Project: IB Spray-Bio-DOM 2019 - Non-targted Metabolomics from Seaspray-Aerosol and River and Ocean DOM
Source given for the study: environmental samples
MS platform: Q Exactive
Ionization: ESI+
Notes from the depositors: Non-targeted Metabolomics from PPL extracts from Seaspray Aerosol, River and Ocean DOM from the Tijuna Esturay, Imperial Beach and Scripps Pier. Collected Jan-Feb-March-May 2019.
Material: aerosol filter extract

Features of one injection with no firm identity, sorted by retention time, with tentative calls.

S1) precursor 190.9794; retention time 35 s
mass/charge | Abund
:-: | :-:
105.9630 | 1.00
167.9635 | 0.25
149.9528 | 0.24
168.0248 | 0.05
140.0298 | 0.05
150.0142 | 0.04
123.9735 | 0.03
Reads as inorganic or metal-containing ion.

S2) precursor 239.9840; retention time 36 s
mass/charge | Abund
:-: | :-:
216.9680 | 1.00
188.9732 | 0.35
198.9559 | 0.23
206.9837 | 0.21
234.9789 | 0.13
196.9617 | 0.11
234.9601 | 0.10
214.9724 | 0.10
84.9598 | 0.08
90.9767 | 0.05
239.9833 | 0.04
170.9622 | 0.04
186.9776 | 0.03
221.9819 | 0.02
Reads as inorganic or metal-containing ion.

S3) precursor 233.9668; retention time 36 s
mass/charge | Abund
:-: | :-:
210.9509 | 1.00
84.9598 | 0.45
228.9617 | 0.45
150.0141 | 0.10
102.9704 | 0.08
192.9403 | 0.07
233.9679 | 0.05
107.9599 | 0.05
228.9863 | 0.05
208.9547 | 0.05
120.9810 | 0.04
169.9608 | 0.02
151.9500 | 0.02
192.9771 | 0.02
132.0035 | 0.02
Reads as inorganic or metal-containing ion.

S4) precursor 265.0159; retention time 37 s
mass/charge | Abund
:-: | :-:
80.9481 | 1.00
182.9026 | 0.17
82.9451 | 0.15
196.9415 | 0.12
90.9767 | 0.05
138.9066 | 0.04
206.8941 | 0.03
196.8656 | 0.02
Reads as inorganic or metal-containing ion. This scan alone may not settle the call.

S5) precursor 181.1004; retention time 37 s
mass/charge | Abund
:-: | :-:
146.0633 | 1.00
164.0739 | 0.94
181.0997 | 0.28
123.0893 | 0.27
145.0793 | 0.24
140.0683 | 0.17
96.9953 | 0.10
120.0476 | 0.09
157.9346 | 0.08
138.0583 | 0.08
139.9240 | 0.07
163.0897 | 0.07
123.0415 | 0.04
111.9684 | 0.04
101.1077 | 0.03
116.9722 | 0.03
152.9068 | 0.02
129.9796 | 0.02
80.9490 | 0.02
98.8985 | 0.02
C6H17N2O2S+; most likely C6H16N2O2S as [M+H]+. No structure assigned.
Peak assignments: 181.0997 precursor; 164.0739 C6H14NO2S+; 163.0897 C6H15N2OS+; 146.0633 C6H12NOS+; 145.0793 C6H13N2S+; 138.0583 C4H12NO2S+; 120.0476 C4H10NOS+

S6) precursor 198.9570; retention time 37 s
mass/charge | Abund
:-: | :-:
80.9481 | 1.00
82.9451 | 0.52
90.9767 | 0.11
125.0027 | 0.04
Reads as inorganic or metal-containing ion.

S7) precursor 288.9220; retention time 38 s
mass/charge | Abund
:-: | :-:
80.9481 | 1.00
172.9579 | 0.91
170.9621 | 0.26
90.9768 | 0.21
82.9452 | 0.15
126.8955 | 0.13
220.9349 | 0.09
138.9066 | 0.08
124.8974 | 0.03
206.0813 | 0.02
Reads as inorganic or metal-containing ion.

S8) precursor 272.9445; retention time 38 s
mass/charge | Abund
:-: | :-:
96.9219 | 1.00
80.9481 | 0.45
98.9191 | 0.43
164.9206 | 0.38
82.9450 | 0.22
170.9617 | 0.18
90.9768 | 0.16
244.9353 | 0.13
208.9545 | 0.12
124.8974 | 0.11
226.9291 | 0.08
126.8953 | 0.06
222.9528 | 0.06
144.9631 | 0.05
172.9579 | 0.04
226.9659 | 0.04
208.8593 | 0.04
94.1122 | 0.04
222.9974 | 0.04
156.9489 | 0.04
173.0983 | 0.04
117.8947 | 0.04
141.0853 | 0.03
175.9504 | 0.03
Reads as inorganic or metal-containing ion.

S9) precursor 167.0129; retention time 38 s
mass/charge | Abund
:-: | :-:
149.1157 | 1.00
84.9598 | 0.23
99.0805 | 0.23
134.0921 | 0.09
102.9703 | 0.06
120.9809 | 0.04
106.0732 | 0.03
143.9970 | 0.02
Reads as inorganic or metal-containing ion. This scan alone may not settle the call.

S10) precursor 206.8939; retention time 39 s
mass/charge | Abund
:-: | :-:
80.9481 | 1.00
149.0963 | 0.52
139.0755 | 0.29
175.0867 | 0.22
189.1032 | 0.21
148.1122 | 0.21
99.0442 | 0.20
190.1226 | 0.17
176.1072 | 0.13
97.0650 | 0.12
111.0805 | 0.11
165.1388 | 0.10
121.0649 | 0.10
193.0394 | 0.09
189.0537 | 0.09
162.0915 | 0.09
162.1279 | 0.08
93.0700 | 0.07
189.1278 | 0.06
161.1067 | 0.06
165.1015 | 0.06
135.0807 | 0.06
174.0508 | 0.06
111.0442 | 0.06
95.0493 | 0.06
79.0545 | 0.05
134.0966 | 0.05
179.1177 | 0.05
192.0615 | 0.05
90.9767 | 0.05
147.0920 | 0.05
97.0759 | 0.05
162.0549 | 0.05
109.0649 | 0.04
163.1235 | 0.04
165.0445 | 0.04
Reads as salt cluster ion (CHO2Cl2Na4+). This scan alone may not settle the call.

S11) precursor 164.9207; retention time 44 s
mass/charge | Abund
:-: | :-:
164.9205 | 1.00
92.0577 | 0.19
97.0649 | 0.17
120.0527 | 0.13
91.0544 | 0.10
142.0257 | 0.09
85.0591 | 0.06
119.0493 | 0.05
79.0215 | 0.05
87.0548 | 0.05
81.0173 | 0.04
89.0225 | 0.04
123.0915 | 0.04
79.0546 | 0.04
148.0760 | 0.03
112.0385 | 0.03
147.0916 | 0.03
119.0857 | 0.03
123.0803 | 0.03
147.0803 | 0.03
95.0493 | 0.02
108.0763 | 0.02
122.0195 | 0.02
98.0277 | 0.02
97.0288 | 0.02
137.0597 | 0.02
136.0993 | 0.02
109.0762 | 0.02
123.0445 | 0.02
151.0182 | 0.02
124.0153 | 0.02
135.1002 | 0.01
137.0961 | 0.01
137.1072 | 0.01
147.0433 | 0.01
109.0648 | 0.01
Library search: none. No confident formula.

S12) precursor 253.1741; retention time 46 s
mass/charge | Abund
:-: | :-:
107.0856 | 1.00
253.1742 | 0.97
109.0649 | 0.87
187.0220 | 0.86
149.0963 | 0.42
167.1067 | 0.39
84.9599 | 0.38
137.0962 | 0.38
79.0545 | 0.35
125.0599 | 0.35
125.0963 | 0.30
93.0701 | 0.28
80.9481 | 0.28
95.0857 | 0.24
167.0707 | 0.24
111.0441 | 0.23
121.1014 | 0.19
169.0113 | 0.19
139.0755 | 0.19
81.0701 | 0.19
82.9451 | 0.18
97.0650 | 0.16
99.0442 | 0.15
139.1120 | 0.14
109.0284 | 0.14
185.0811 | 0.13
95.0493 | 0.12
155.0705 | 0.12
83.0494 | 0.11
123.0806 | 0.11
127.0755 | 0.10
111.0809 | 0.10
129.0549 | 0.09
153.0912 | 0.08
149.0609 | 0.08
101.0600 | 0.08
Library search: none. No confident formula. Small ions: 107.0856 C8H11+, 95.0857 C7H11+, 93.0701 C7H9+, 81.0701 C6H9+, 79.0545 C6H7+.

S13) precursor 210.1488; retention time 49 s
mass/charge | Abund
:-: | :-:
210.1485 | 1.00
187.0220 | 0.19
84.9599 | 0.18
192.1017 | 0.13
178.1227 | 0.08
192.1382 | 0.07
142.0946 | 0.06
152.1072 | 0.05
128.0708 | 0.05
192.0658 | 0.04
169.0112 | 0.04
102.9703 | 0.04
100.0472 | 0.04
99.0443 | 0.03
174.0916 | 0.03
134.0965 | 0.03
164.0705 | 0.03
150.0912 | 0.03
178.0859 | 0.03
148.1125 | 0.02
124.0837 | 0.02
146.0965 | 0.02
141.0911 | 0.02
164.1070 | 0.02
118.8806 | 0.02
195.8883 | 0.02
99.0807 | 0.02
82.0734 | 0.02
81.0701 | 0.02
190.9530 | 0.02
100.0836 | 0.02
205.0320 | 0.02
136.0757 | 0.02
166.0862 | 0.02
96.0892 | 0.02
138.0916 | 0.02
Best ion formula, uncertain: C12H20NO2+. Another ion of the same compound would help confirm this.

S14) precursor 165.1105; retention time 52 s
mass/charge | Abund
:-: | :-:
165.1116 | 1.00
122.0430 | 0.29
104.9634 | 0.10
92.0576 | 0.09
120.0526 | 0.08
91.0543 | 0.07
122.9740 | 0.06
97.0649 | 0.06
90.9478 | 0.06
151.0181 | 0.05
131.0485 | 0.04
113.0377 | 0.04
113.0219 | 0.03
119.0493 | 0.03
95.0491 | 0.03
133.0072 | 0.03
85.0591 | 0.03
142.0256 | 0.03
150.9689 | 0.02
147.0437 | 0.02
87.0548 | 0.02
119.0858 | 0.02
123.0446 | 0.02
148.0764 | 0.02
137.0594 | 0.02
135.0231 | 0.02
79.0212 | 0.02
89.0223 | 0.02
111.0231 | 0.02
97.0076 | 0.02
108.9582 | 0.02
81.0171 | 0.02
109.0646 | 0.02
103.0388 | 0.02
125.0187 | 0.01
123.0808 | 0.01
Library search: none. No confident formula. Mass differences fit C2H7N to 120.0526.

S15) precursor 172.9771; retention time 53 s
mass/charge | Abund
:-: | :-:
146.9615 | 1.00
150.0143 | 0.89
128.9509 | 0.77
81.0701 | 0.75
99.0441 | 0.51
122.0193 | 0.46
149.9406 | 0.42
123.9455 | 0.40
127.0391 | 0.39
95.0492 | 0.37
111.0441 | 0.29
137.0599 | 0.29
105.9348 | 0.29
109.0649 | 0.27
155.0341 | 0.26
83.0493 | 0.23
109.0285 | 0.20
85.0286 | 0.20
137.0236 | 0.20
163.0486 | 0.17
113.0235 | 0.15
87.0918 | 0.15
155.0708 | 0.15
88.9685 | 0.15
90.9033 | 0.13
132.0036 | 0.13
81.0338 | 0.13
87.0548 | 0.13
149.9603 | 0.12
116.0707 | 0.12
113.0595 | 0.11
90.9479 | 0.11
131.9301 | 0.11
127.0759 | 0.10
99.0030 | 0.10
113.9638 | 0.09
Reads as inorganic or metal-containing ion. This scan alone may not settle the call.
